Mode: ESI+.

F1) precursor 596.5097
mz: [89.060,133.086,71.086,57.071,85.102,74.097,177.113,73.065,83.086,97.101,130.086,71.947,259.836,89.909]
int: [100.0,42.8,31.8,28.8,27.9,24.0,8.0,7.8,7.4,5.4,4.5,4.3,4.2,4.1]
ion: [null,null,"C5H11+","C4H9+","C6H13+",null,null,"C4H9O+","C6H11+","C7H13+",null,null,null,null]
-> Best ion formula, uncertain: C32H70NO8+. Confidence 0.86. It comes off at 714 s.

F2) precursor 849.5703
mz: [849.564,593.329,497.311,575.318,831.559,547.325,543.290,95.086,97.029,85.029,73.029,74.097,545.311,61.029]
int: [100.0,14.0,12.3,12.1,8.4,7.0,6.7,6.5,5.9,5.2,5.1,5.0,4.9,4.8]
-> By mass alone: 97.029 C5H5O2+, 95.086 C7H11+, 85.029 C4H5O2+, 74.097 C4H12N+, 73.029 C3H5O2+. It comes off at 719 s.

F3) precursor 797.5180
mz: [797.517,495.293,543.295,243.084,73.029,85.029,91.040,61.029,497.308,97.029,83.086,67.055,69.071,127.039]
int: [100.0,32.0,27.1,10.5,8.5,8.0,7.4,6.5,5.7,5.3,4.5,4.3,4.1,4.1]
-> By mass alone: 127.039 C6H7O3+, 97.029 C5H5O2+, 91.040 C3H7O3+, 85.029 C4H5O2+, 83.086 C6H11+, 67.055 C5H7+. It comes off at 721 s.

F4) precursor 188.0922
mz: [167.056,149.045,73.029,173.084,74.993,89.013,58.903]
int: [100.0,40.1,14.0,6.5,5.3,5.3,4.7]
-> Reads as siloxane background ion. Confidence 0.95. It comes off at 721 s.

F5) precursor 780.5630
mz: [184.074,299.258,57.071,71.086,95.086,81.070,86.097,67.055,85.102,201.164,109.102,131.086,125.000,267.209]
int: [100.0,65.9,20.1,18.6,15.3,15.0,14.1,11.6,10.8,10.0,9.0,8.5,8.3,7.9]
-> By mass alone: 131.086 C10H11+, 109.102 C8H13+, 95.086 C7H11+, 86.097 C5H12N+, 85.102 C6H13+, 81.070 C6H9+, 71.086 C5H11+, 67.055 C5H7+. It comes off at 722 s.

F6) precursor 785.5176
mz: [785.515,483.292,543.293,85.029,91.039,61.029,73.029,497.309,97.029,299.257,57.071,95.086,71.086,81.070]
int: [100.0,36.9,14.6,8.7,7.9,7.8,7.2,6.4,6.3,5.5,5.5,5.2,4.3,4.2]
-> By mass alone: 97.029 C5H5O2+, 95.086 C7H11+, 91.039 C3H7O3+, 85.029 C4H5O2+, 81.070 C6H9+, 73.029 C3H5O2+, 71.086 C5H11+. It comes off at 723 s.

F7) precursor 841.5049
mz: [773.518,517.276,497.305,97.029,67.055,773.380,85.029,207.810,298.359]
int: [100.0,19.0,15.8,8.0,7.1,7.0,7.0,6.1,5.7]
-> By mass alone: 97.029 C5H5O2+, 85.029 C4H5O2+. It comes off at 731 s.

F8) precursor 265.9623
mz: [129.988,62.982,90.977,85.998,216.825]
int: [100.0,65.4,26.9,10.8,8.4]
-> Reads as inorganic or metal-containing ion. Confidence 0.80. It comes off at 733 s.

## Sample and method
Source given for the study: environmental samples
Acquired on: Q Exactive HF
Study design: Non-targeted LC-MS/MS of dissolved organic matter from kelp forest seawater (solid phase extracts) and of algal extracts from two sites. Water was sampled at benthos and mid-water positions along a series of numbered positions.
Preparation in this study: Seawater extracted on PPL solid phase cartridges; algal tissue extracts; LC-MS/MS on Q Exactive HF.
Material: algal tissue extract
Setting: kelp forest site 1
Title: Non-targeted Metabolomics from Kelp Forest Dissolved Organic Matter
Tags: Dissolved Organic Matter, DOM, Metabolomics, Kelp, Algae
